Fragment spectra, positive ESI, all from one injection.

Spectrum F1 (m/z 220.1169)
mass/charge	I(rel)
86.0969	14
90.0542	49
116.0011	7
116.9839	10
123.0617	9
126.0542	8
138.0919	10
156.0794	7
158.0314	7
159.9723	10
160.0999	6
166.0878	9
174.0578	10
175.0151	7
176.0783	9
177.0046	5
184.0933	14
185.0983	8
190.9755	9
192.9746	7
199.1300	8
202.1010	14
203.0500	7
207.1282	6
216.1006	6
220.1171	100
[M+H]+ of C9H17NO5; best candidate, uncertain: pantothenic acid, CC(C)(CO)C(O)C(=O)NCCC(=O)O. Retention 1.7 min.

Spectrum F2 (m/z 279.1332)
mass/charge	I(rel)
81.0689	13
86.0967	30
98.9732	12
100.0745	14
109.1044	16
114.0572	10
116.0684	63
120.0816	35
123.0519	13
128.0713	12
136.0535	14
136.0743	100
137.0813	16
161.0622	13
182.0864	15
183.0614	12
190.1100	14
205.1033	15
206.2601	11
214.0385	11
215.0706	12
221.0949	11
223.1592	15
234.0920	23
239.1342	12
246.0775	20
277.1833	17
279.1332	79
Peaks explained: 136.0743 C8H10NO+, 86.0967 C5H12N+. [M+H]+ of C14H18N2O4; a weak lead is tyrosyl-proline, NC(Cc1ccc(O)cc1)C(=O)N1CCCC1C(=O)O or something close to it. Retention 1.8 min.

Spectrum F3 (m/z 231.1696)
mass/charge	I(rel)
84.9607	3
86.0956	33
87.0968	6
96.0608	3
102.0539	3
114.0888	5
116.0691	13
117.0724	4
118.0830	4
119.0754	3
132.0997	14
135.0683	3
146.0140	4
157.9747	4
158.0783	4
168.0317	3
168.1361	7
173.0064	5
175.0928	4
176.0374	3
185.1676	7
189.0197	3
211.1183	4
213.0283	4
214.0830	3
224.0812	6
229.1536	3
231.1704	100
Main product ions: 102.0539 C4H8NO2+, 86.0956 C5H12N+. C11H23N2O3+; most likely C11H22N2O3 as [M+H]+. No structure assigned. Retention 1.8 min.

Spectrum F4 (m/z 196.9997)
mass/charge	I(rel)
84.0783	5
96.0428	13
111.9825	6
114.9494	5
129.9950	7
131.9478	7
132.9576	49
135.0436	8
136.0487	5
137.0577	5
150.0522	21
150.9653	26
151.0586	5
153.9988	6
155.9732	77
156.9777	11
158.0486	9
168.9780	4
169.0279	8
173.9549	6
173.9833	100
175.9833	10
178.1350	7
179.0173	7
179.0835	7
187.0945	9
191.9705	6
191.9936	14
Likely inorganic or metal-containing ion. Confidence 0.80. Retention 1.7 min.

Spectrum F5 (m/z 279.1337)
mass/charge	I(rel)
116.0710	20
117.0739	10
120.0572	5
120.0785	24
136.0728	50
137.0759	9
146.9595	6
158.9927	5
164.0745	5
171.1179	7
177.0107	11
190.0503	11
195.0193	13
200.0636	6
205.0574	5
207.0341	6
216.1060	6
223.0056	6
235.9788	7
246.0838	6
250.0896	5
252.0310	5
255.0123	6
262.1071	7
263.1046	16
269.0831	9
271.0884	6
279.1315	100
Neutral losses: NH3 to 262.1071. Peaks explained: 262.1071 C14H16NO4+, 116.0710 C5H10NO2+. [M+H]+ of C14H18N2O4; a weak lead is tyrosyl-proline, NC(Cc1ccc(O)cc1)C(=O)N1CCCC1C(=O)O or something close to it. Retention 1.8 min.

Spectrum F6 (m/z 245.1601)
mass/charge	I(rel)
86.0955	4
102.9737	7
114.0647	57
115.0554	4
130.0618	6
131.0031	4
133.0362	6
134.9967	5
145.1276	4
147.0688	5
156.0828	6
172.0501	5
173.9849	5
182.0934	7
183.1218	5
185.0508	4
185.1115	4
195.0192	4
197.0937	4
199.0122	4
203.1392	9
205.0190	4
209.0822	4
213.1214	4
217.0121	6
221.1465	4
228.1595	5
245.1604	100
By mass alone: 86.0955 C5H12N+. Retention 1.9 min.

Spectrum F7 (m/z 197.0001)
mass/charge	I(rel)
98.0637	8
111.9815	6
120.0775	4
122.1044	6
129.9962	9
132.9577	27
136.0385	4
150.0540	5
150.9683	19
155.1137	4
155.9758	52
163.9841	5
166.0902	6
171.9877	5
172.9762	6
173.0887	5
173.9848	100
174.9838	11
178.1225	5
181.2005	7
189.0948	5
Likely inorganic or metal-containing ion. Confidence 0.80. Retention 2.0 min.

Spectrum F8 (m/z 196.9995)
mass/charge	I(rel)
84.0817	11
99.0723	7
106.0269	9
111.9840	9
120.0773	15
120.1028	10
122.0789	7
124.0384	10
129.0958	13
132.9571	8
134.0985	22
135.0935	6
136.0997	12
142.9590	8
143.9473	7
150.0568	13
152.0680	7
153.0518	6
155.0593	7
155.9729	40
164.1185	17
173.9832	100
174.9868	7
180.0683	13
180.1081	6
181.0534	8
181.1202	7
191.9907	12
Likely inorganic or metal-containing ion. A better scan would help confirm this. Confidence 0.78. Retention 2.0 min.

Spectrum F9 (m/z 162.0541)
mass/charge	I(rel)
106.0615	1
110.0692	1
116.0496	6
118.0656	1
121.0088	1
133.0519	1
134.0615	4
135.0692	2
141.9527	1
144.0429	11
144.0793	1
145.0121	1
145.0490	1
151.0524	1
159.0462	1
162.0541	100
Neutral losses: H2O to 144.0429, CH2O2 to 116.0496. C9H8NO2+; most likely C9H7NO2 as [M+H]+. No structure assigned. A better scan would help confirm this. Confidence 0.87. Retention 2.0 min.
Structure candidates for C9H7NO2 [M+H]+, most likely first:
2,8-Quinolinediol, O=c1ccc2cccc(O)c2[nH]1 (12%)
1,5-isoquinolinediol, O=c1[nH]ccc2c(O)cccc12 (5%)
quinoline-2,6-diol, Oc1ccc2nc(O)ccc2c1 (5%)
something else (78%)

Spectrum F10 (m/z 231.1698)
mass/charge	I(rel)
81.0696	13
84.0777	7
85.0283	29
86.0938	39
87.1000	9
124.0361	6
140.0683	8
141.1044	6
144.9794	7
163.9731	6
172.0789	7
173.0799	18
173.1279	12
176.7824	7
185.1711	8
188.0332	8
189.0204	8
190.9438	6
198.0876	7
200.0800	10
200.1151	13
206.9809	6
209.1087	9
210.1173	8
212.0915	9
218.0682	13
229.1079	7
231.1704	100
Tentative composition C11H23N2O3+. A better scan would help confirm this. Retention 1.7 min.

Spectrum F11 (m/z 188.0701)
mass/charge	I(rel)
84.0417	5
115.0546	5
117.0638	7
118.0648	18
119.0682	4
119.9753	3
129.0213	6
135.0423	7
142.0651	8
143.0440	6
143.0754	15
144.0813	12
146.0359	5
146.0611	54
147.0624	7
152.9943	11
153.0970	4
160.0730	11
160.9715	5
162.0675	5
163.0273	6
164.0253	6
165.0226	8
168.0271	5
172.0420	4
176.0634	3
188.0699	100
Neutral losses: CH2O2 to 142.0651. Main product ions: 142.0651 C10H8N+, 118.0648 C8H8N+. The ion is C11H10NO2+. Retention 1.8 min.

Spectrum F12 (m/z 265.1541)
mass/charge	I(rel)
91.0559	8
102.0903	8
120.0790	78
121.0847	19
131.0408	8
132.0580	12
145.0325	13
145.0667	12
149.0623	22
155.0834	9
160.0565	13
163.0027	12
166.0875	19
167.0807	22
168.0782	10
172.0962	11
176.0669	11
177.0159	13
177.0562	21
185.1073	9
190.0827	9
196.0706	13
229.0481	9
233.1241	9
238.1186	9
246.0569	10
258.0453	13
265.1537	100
Main product ions: 172.0962 C8H14NO3+, 167.0807 C8H11N2O2+. Tentative composition C14H21N2O3+. Retention 2.1 min.

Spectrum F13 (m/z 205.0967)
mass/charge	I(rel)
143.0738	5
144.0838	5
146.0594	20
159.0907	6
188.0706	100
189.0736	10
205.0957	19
Neutral losses: NH3 to 188.0706. C11H13N2O2+; most likely C11H12N2O2 as [M+H]+. No structure assigned. A better scan would help confirm this. Confidence 0.84. Retention 1.7 min.
Structure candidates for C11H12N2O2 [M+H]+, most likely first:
Tryptophan, NC(Cc1c[nH]c2ccccc12)C(=O)O (23%)
2-(1H-indol-3-ylmethylamino)acetic acid, O=C(O)CNCc1c[nH]c2ccccc12 (5%)
something else (72%)

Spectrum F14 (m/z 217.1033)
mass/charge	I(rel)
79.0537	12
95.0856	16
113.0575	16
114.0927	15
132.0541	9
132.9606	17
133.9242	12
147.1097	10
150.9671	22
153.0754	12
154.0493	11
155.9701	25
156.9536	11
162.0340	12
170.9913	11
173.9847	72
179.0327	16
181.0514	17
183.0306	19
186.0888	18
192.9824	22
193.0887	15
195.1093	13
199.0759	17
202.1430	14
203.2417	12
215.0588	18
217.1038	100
By mass alone: 153.0754 C5H13O5+, 79.0537 C6H7+. Retention 1.8 min.

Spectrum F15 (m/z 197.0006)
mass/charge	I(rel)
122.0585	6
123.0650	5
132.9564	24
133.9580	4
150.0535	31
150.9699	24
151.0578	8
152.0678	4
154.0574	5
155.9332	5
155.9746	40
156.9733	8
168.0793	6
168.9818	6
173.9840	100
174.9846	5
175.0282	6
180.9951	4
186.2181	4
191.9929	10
Likely inorganic or metal-containing ion. Confidence 0.80. Retention 1.7 min.

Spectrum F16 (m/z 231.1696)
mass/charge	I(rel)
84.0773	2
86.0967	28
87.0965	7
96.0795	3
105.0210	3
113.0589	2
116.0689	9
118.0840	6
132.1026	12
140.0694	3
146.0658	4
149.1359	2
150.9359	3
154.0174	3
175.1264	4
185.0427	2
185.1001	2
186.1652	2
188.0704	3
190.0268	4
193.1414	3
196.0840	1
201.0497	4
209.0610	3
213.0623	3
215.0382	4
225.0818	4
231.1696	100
Assigned ions: 113.0589 C6H9O2+, 96.0795 C6H10N+, 86.0967 C5H12N+. C11H23N2O3+; most likely C11H22N2O3 as [M+H]+. No structure assigned. Retention 1.8 min.

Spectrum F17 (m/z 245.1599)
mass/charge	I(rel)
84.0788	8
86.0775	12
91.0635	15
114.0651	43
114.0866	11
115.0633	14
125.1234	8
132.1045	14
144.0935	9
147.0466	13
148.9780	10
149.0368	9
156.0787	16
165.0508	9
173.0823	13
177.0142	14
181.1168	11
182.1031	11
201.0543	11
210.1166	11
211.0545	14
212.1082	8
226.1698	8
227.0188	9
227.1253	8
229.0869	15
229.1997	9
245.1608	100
By mass alone: 114.0651 C4H8N3O+. Retention 2.0 min.

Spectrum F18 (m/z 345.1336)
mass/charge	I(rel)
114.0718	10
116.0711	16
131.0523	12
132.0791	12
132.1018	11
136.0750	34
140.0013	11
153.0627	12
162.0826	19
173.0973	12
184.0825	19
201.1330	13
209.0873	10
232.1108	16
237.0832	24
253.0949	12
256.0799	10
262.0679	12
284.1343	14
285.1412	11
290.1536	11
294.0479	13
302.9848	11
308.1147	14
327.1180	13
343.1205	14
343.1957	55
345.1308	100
By mass alone: 136.0750 C8H10NO+, 132.1018 C6H14NO2+. Retention 1.9 min.

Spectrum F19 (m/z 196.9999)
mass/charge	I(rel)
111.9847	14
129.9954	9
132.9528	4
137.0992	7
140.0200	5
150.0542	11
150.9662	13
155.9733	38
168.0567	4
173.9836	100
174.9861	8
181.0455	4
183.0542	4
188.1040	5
Likely inorganic or metal-containing ion. Confidence 0.80. Retention 1.7 min.

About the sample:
Source: Mus musculus
Instrument: maXis
Health: autism spectrum disorder model
Study: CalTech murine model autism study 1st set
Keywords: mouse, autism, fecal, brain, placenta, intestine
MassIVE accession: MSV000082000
